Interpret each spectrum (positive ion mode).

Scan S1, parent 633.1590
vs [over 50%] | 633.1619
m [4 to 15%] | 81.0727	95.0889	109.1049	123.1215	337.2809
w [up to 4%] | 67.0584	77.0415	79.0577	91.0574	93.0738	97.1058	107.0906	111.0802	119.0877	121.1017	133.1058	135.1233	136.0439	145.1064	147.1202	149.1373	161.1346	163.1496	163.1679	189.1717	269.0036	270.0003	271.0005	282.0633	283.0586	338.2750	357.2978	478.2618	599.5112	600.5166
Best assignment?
Low-mass fragments fit 163.1496 C12H19+, 121.1017 C9H13+. Retention 737 s.

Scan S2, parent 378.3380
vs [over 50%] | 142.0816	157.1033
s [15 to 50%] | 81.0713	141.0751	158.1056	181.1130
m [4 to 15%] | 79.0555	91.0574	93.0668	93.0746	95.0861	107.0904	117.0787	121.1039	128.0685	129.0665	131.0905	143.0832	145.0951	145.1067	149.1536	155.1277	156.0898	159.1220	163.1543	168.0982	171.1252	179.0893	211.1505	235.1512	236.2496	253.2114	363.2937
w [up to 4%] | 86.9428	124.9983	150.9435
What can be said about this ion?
Low-mass fragments fit 171.1252 C7H15N4O+, 129.0665 C5H9N2O2+, 95.0861 C7H11+, 79.0555 C6H7+. Retention 536 s.

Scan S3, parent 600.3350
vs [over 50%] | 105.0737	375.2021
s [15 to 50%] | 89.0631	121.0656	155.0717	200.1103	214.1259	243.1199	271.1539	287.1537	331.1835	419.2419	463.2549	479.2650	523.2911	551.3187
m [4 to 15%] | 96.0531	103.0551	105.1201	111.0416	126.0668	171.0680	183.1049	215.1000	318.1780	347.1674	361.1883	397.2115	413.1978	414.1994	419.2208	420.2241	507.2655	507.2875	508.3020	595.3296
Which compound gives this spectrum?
Low-mass fragments fit 155.0717 C8H11O3+, 126.0668 C5H8N3O+, 121.0656 C8H9O+, 103.0551 C8H7+. Retention 436 s.

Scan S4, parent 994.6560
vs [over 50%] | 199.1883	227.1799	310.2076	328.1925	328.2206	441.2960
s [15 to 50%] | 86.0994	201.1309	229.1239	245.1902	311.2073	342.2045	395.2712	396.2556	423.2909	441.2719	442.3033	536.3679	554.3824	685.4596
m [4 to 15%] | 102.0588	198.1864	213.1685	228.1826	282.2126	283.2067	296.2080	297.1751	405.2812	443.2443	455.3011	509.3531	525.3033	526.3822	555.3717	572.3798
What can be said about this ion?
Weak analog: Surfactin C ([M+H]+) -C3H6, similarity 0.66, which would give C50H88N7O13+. Retention 526 s.

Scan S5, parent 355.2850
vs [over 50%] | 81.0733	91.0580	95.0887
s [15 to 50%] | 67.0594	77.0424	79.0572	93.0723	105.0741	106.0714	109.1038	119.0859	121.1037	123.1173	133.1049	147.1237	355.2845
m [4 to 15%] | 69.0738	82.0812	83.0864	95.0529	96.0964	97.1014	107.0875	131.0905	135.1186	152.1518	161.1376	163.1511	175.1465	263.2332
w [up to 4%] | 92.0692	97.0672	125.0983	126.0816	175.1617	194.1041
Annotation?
Low-mass fragments fit 123.1173 C9H15+, 119.0859 C9H11+, 97.1014 C7H13+, 83.0864 C6H11+. Retention 503 s.

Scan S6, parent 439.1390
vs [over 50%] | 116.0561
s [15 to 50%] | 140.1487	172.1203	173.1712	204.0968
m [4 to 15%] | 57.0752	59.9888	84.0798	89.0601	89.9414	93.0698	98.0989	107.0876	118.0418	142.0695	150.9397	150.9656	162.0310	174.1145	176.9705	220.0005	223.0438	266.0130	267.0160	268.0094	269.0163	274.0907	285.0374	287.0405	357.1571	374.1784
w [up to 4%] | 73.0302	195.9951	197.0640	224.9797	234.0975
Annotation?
Low-mass fragments fit 172.1203 C6H14N5O+, 89.0601 C4H9O2+. Retention 668 s.

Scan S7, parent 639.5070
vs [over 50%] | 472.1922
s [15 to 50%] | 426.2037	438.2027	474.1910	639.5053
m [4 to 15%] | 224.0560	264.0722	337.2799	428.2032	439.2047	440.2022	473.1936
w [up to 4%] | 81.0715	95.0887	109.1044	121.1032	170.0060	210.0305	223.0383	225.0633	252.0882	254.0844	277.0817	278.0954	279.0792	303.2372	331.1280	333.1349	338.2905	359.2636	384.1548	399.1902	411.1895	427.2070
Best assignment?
Tentative composition C41H67O5+. A better scan would help confirm this. Some main peaks are unassigned, so the spectrum may be mixed. Retention 791 s.

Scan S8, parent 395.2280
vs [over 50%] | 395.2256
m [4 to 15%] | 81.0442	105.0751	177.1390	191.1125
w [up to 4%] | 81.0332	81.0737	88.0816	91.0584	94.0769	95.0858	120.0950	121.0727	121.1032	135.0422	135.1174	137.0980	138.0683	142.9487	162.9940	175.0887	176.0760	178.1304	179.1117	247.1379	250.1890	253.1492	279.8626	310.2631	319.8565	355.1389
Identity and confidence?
Low-mass fragments fit 135.1174 C10H15+, 95.0858 C7H11+. Retention 446 s.

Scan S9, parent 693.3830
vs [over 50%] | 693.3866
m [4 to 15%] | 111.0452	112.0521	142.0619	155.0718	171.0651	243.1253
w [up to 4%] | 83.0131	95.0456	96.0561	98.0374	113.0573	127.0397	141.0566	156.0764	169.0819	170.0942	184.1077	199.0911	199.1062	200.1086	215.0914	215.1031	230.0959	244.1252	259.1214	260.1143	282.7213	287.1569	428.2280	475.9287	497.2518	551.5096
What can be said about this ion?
Low-mass fragments fit 155.0718 C8H11O3+, 142.0619 C5H8N3O2+, 111.0452 C6H7O2+, 96.0561 C4H6N3+, 83.0131 C4H3O2+. Retention 500 s.

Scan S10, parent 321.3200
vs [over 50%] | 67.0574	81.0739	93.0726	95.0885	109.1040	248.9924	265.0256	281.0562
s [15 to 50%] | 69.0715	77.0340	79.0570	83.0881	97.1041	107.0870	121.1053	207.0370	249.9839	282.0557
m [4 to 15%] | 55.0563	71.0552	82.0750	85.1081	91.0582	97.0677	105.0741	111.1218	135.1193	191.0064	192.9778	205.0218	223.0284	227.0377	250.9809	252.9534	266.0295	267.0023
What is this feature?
Low-mass fragments fit 107.0870 C8H11+. Retention 783 s.

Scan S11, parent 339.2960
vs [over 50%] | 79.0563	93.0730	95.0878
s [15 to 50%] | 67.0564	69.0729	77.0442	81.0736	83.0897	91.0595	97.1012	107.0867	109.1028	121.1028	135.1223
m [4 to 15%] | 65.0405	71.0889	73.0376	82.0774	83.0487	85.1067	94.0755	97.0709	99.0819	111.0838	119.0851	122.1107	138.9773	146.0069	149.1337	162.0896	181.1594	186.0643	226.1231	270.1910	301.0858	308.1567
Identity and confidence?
Low-mass fragments fit 121.1028 C9H13+, 107.0867 C8H11+, 97.1012 C7H13+. Retention 589 s.

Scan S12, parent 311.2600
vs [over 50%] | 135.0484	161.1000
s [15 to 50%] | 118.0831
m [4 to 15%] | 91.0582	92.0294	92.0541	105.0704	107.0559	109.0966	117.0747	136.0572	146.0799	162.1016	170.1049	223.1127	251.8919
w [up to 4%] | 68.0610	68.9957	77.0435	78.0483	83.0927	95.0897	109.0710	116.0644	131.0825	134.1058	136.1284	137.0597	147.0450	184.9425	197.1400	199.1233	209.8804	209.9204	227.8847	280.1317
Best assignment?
Low-mass fragments fit 105.0704 C8H9+. Retention 513 s.

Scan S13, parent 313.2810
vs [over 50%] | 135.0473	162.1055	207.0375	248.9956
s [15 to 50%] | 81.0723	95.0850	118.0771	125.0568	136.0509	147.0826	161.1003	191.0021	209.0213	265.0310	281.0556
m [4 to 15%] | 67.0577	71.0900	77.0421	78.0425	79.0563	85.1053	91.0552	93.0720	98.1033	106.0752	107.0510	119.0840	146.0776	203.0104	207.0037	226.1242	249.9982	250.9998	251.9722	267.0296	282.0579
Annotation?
Low-mass fragments fit 91.0552 C7H7+. Retention 564 s.

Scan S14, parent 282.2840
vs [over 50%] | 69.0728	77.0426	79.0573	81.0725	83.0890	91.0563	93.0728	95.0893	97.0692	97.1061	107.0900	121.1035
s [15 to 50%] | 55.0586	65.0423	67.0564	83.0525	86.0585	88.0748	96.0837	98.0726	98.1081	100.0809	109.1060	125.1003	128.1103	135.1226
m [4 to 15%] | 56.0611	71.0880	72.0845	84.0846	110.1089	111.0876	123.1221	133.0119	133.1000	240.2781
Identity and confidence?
Unknown. Retention 568 s.

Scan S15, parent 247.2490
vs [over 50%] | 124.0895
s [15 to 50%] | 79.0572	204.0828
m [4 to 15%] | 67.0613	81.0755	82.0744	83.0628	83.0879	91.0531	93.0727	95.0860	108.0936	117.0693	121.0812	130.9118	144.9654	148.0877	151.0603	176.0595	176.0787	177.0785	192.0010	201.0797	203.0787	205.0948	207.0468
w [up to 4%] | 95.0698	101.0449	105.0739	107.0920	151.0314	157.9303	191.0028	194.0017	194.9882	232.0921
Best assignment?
No confident match or formula. Retention 567 s.

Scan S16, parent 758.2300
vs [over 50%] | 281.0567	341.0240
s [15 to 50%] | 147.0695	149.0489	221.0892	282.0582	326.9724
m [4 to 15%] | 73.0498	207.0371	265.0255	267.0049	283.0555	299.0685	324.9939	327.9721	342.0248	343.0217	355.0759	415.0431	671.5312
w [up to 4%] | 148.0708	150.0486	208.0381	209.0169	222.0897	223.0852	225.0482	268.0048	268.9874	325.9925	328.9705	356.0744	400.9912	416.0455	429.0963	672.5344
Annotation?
Reads as siloxane background ion. A better scan would help confirm this. Estimated probability 0.84. Retention 710 s.

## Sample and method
Source: Bacillus velezensis and Gaeumannomyces graminis
Acquired on: Xevo G2 Q-Tof
Preparation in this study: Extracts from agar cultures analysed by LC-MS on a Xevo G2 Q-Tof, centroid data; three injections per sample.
Treatment: co-culture with G. graminis
Setting: co-culture zone, pathogen side
Project: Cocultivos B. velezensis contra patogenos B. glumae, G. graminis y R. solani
Keywords: coculture
Accession: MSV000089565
